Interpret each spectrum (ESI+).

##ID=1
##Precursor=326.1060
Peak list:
107.0771 <9>
138.9177 <8>
171.0470 <9> C8H11O2S+
177.0571 <10> C7H13O3S+
179.0738 <9> C7H15O3S+
181.0805 <8>
189.0544 <13> C11H9O3+
193.0135 <9> C9H5O5+
206.0769 <13>
207.1072 <9>
208.9354 <10>
229.1250 <23>
232.0950 <10> C13H14NO3+
237.0576 <100> C12H13O3S+
238.0631 <17>
239.0500 <9>
256.0807 <9>
262.9085 <10>
307.0506 <11>
317.1098 <9>
324.1379 <9>
326.1073 <18> C15H20NO5S+ (precursor)
Annotation: Tentative composition C15H20NO5S+. Retention 1.2 min.

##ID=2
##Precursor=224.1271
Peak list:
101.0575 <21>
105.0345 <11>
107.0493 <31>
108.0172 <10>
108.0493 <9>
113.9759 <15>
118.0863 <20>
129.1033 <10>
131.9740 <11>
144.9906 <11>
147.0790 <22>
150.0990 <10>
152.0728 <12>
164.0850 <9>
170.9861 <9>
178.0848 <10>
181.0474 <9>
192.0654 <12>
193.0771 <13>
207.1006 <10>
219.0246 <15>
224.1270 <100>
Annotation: Losses from the precursor: NH3 to 207.1006, C2H6O to 178.0848. By mass alone: 118.0863 C5H12NO2+, 107.0493 C7H7O+. Retention 1.2 min.

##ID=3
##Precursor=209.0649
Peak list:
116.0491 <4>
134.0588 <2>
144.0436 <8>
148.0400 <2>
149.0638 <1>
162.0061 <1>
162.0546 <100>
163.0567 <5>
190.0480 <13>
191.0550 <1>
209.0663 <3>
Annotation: Ion C10H10NO4+, likely [M+H]+ of C10H9NO4; structure open. What was isolated is the M+1 isotope of that ion. Retention 1.6 min.

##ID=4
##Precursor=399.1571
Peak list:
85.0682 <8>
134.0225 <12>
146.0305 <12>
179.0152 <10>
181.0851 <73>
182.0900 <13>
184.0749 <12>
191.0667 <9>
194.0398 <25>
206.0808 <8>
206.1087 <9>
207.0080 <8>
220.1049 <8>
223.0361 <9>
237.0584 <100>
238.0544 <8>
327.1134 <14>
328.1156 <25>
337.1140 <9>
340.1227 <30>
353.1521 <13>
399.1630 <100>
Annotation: Losses from the precursor: CH2O2 to 353.1521. Retention 2.0 min.

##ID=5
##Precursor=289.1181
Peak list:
128.1091 <7>
129.0686 <7> C10H9+
130.0417 <7>
130.0622 <14>
143.0880 <8>
143.1092 <6>
145.0843 <8>
155.0721 <7>
156.0792 <14>
167.0703 <9> C9H11O3+
168.0800 <28> C12H10N+
170.0966 <56> C12H12N+
171.1027 <18>
180.0738 <7>
183.0941 <8>
195.0707 <6>
216.0448 <9>
216.1014 <100> C13H14NO2+
272.0812 <10>
273.0982 <9>
275.1193 <7>
289.1185 <61> C15H17N2O4+ (precursor)
Annotation: Ion C15H17N2O4+, likely [M+H]+ of C15H16N2O4; structure open. Retention 2.1 min.

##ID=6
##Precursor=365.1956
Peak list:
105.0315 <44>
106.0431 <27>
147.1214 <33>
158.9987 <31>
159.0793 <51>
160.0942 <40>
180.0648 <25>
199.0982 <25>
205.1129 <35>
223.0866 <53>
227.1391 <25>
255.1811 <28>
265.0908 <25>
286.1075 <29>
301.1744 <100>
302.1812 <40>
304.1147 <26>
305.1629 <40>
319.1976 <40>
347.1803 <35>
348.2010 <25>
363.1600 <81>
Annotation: Tentative composition C20H29O6+. A better scan would help confirm this. Retention 2.2 min.

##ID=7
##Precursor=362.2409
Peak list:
147.0330 <1>
153.0543 <3> C8H9O3+
158.0597 <1> C10H8NO+
163.0730 <16> C8H12NaO2+
163.1610 <1>
164.0783 <4>
165.0856 <1>
166.0595 <1>
186.0887 <1> C10H13NNaO+
189.0535 <1> C11H9O3+
204.1213 <1>
209.0732 <1>
220.0614 <1>
260.1534 <1>
268.2628 <1>
274.1482 <1>
301.1655 <1>
312.9025 <1>
315.0937 <2>
345.1122 <1>
360.2313 <4>
362.2421 <100> C18H33N3NaO3+ (precursor)
Annotation: Tentative composition C18H33N3NaO3+. Another ion of the same compound would help confirm this. Retention 2.3 min.

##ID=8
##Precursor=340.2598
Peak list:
114.0919 <15> C6H12NO+
133.0646 <4> C9H9O+
153.1283 <3>
163.0756 <41> C10H11O2+
185.1034 <4>
186.1279 <4> C13H16N+
190.0658 <3>
205.1072 <4>
209.1646 <24> C12H21N2O+
210.1605 <4>
226.1881 <4>
227.1745 <19> C12H23N2O2+
228.1779 <4>
281.1315 <5>
283.0591 <4>
283.1405 <4>
322.2468 <49> C18H32N3O2+
323.2490 <8>
326.7644 <3>
332.1607 <4>
338.1114 <68>
340.2604 <100> C18H34N3O3+ (precursor)
Annotation: Tentative composition C18H34N3O3+. A better scan would help confirm this. Retention 2.3 min.
Ranked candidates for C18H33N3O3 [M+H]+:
- O=C1CCCCCNC(=O)CCCCCNC(=O)CCCCCN1: 0.27
- other: 0.73

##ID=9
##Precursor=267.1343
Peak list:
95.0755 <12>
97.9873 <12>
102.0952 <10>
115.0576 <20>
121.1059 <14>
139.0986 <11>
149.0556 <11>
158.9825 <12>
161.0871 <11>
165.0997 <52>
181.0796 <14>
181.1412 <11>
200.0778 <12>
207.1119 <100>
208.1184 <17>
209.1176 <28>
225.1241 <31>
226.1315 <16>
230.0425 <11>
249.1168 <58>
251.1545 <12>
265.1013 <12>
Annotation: Tentative composition C13H19N2O4+. Another ion of the same compound would help confirm this. Retention 2.6 min.

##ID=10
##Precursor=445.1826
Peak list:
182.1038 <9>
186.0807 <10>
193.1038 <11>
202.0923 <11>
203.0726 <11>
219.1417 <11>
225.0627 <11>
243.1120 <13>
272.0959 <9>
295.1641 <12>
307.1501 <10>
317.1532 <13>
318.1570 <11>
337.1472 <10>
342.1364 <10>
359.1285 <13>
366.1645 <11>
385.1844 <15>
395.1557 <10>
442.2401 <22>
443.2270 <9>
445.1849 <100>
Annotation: Tentative composition C22H30NaO8+. A better scan would help confirm this. Retention 3.0 min.

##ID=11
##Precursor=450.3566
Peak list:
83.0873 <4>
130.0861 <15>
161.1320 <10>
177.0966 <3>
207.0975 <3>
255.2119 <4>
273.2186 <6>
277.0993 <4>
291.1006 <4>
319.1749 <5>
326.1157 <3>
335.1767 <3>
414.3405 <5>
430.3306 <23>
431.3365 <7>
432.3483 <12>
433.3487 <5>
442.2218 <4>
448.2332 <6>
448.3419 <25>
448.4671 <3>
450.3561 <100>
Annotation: Tentative composition C27H48NO4+. Retention 3.4 min.

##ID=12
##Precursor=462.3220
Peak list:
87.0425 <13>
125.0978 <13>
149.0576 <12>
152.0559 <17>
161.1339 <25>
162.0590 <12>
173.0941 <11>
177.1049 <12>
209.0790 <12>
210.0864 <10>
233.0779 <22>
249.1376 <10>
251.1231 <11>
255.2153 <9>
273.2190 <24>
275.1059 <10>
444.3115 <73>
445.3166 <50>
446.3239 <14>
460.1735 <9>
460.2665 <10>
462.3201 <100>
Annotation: Composition C27H44NO5+; not identified further. Retention 3.7 min.

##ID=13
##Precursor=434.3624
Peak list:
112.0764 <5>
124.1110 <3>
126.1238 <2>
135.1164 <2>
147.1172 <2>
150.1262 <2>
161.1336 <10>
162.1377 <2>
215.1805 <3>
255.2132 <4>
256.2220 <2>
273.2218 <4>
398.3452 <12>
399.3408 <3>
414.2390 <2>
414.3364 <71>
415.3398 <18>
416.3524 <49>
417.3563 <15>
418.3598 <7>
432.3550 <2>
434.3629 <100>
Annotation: Tentative composition C27H48NO3+. Another ion of the same compound would help confirm this. Retention 3.8 min.

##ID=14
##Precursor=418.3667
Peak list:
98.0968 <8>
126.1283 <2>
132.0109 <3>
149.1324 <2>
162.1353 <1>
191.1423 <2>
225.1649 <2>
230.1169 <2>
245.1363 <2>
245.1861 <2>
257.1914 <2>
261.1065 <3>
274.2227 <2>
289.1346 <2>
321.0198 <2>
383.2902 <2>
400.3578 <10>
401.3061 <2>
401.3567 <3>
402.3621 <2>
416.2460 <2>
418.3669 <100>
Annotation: Composition C27H48NO2+; not identified further. Retention 4.1 min.

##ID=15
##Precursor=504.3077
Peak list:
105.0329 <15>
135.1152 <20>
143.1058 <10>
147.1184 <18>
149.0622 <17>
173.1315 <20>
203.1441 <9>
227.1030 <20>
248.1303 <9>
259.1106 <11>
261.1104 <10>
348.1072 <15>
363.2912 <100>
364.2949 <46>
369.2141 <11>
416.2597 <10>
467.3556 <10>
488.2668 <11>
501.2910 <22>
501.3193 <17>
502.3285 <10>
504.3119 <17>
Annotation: Tentative composition C25H47NO7P+. Retention 5.7 min.

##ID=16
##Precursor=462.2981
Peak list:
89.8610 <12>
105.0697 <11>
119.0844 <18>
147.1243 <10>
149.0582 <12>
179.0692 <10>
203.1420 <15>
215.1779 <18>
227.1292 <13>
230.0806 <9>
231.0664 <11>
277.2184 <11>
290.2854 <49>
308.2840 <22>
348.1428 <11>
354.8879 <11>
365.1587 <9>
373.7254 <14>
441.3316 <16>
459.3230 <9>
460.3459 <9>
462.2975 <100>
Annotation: By mass alone: 147.1243 C5H15N4O+, 119.0844 C9H11+, 105.0697 C8H9+. Retention 5.7 min.

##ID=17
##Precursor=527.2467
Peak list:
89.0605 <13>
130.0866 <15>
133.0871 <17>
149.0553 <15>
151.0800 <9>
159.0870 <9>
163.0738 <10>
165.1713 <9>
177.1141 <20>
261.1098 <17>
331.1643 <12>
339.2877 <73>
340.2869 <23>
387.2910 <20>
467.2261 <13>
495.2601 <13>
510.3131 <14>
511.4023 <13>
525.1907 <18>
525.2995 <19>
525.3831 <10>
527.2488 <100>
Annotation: Losses from the precursor: C2H4O2 to 467.2261. By mass alone: 130.0866 C6H12NO2+. Retention 5.7 min.

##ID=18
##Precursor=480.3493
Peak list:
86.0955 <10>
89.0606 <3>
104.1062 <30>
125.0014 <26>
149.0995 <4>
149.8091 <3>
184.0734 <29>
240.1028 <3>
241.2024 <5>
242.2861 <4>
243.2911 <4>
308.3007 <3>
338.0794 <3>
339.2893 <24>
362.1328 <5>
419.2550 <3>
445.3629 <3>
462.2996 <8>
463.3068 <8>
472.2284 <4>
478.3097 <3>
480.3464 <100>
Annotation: By mass alone: 104.1062 C5H14NO+, 86.0955 C5H12N+. Retention 5.9 min.

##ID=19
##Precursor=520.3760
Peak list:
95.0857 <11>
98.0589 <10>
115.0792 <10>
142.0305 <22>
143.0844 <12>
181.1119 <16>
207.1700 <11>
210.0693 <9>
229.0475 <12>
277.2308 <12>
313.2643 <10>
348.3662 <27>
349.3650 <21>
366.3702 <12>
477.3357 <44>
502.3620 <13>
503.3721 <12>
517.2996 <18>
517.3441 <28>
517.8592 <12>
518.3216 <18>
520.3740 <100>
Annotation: Tentative composition C27H55NO6P+. A better scan would help confirm this. Retention 7.2 min.

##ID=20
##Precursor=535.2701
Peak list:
142.0228 <3>
266.1460 <3>
393.2099 <3> C28H27NO+•
394.2095 <4> C23H28N3O3+
419.2225 <7> C28H27N4+
433.2354 <5>
447.2148 <5> C29H27N4O+
447.2524 <4> C30H31N4+
448.2518 <4> C31H32N2O+•
461.2363 <5> C32H31NO2+•
463.2819 <3> C31H35N4+
475.2537 <4>
476.2582 <7>
477.2590 <4>
506.2291 <4> C31H30N4O3+•
507.2753 <7> C32H35N4O2+
516.3810 <4>
520.2446 <3> C32H32N4O3+•
524.7865 <3>
532.3781 <4>
533.3776 <11>
535.2720 <100> C33H35N4O3+ (precursor)
Annotation: Tentative composition C33H35N4O3+. Class: Tetrapyrroles and derivatives. Retention 7.5 min.

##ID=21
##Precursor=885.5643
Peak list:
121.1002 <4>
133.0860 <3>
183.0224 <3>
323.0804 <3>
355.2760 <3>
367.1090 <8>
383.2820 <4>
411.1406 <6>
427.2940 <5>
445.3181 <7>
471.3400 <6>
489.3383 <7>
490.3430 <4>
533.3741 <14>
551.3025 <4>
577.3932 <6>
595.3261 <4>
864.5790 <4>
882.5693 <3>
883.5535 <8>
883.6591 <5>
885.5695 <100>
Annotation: By mass alone: 133.0860 C6H13O3+, 121.1002 C9H13+. Retention 7.7 min.

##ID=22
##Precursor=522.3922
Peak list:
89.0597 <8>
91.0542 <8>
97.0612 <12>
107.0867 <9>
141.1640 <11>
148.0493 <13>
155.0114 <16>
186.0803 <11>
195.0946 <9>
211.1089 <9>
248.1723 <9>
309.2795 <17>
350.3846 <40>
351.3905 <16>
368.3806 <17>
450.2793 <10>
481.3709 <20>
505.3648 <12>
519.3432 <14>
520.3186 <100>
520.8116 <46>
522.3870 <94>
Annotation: Losses from the precursor: NH3 to 505.3648. By mass alone: 141.1640 C10H21+, 91.0542 C7H7+, 89.0597 C4H9O2+. Retention 7.8 min.

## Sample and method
Species: Homo sapiens
Instrument: maXis
Preparation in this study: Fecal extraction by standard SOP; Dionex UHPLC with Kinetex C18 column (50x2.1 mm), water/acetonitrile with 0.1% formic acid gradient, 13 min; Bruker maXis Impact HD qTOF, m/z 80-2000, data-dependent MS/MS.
Material: feces
Study: Danone fermentation study
Keywords: fecal, fermentation, fermented foods
Accession: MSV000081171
